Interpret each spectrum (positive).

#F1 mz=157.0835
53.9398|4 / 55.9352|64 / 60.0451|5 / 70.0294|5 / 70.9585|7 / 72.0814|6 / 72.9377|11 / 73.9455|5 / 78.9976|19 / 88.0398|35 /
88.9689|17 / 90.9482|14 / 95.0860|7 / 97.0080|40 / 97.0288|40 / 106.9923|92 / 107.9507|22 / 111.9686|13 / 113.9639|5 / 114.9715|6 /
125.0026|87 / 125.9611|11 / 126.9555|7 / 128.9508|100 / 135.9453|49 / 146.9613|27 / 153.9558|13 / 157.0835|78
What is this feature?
Ion formula C6H14NaO3+; adduct and structure open. Another ion of the same compound would help confirm this. Much of the strong signal is not assigned to this ion. Retention time: 39 s.

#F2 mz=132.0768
72.9377|23 / 74.0243|29 <C2H4NO2+ (loss of C2H6N2)> / 86.0969|61 / 88.0398|24 <C3H6NO2+ (loss of CH4N2)> / 90.0554|100 <C3H8NO2+ (loss of CH2N2)> / 90.9481|7 / 113.9639|17 / 132.0768|58 <C4H10N3O2+ (precursor)>
What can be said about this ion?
Likely Creatine, CN(CC(=O)O)C(=N)N (C4H9N3O2, [M+H]+). Class: Carboxylic acids and derivatives. Retention time: 39 s.
Possible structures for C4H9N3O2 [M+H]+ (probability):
Creatine, CN(CC(=O)O)C(=N)N 0.84
none of these 0.16

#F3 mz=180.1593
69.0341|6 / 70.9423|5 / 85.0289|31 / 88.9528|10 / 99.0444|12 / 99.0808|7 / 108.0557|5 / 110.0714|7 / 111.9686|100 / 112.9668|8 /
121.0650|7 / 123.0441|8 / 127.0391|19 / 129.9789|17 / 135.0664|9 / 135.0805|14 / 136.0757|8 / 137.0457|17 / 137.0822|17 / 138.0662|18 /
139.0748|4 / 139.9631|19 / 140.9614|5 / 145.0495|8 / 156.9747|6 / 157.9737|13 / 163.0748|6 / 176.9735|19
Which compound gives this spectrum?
Likely inorganic or metal-containing ion. A better scan would help confirm this. Retention time: 39 s.

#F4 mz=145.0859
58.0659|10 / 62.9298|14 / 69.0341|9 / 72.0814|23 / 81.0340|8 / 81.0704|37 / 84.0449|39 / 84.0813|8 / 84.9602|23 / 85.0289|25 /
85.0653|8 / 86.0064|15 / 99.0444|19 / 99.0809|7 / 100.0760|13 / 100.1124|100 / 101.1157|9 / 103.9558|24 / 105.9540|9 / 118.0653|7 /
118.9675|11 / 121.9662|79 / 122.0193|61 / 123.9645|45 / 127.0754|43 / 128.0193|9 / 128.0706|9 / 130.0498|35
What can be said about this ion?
Likely formula C7H12O3 ([M+H]+, ion C7H13O3+). Much of the strong signal is not assigned to this ion. Retention time: 40 s.

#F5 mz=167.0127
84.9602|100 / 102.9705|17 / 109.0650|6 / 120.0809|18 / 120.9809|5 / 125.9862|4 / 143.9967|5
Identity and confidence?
Probably not a sample metabolite as such: calcium adduct ion, CaC5H7N2O2+. Retention time: 41 s.

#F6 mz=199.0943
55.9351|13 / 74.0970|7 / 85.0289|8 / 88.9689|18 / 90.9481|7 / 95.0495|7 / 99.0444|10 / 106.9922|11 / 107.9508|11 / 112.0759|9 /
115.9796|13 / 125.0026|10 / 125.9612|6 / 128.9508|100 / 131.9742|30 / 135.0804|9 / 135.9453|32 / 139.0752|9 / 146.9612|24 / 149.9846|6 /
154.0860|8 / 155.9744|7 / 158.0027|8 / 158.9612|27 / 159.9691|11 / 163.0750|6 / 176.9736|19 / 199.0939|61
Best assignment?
No annotation. Retention time: 42 s.

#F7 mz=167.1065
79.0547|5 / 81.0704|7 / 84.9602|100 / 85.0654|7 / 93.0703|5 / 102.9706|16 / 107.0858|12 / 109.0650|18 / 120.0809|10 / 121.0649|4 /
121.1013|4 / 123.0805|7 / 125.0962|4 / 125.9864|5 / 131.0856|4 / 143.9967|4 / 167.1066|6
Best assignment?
Likely formula C10H14O2 ([M+H]+, ion C10H15O2+). Much of the strong signal is not assigned to this ion. Retention time: 44 s.

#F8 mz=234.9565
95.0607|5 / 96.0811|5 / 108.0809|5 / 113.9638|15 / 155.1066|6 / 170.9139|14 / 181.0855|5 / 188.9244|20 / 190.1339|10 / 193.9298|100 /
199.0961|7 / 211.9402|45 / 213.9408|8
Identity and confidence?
Likely inorganic or metal-containing ion. Retention time: 45 s.

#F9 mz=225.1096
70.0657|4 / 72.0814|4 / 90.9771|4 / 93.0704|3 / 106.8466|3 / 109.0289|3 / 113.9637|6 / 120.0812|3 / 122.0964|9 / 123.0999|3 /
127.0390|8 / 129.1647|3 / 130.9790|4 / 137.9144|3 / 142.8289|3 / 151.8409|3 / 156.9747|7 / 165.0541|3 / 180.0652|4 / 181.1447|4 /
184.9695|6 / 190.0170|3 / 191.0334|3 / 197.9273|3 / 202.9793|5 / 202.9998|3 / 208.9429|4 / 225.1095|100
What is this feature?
By mass alone: 122.0964 C8H12N+, 120.0812 C8H10N+. Possible markers: 120.0812 (phenylalanine immonium). Retention time: 45 s.

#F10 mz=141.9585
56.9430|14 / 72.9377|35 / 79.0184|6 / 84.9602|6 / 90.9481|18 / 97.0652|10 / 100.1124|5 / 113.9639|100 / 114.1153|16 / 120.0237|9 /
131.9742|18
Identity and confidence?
Likely inorganic or metal-containing ion. Retention time: 46 s.

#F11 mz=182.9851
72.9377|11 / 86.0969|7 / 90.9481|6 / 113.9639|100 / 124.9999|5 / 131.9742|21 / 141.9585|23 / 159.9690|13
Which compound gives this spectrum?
Likely inorganic or metal-containing ion. Retention time: 46 s.

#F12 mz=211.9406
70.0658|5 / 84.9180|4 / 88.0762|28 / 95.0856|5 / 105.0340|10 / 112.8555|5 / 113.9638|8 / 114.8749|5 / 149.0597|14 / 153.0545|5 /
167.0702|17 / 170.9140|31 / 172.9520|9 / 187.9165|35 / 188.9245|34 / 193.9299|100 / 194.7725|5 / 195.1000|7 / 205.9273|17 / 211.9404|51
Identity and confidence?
Likely inorganic or metal-containing ion. Retention time: 46 s.

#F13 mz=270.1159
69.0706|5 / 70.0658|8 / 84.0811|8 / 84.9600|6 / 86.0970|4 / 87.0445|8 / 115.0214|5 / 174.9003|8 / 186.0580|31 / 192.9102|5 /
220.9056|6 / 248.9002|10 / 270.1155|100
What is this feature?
By mass alone: 87.0445 C4H7O2+, 86.0970 C5H12N+, 84.0811 C5H10N+. Possible markers: 84.0811 (lysine or pipecolate immonium). Retention time: 46 s.

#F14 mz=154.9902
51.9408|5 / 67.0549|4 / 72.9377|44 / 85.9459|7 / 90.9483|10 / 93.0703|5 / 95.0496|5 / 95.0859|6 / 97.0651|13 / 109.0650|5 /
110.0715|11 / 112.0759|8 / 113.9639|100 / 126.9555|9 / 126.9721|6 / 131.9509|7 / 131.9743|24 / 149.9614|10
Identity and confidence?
Probably not a sample metabolite as such: iron adduct ion, FeC4H7N2O+. Retention time: 47 s.

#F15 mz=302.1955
62.0608|5 <C2H8NO+> / 72.0814|6 <C4H10N+> / 81.0704|4 <C6H9+> / 84.0813|5 <C5H10N+> / 86.0969|13 <C5H12N+> / 102.0917|100 <C5H12NO+> / 103.0950|7 / 123.1169|27 <C9H15+> / 185.1648|9 / 302.1957|47 <C15H28NO5+ (precursor)>
What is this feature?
[M+H]+ of C15H27NO5; best candidate, uncertain: CC1(C)CC(OC(=O)CCC(=O)O)CC(C)(C)N1CCO. Retention time: 48 s.
Possible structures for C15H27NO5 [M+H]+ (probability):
CC1(C)CC(OC(=O)CCC(=O)O)CC(C)(C)N1CCO 0.63
CC1(C)CC(O)CC(C)(C)N1CCOC(=O)CCC(=O)O 0.05
CCON1C(C)(C)CC(OC(=O)CCC(=O)O)CC1(C)C 0.04
CC(O)N1C(C)(C)CC(OC(=O)CCC(=O)O)CC1(C)C 0.03
none of these 0.25

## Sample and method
Species: Homo sapiens
Mass spectrometer: Q Exactive
Study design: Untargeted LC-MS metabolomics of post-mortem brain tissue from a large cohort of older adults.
Run details: material: brain tissue
Study: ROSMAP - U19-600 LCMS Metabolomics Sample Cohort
Tags: brain
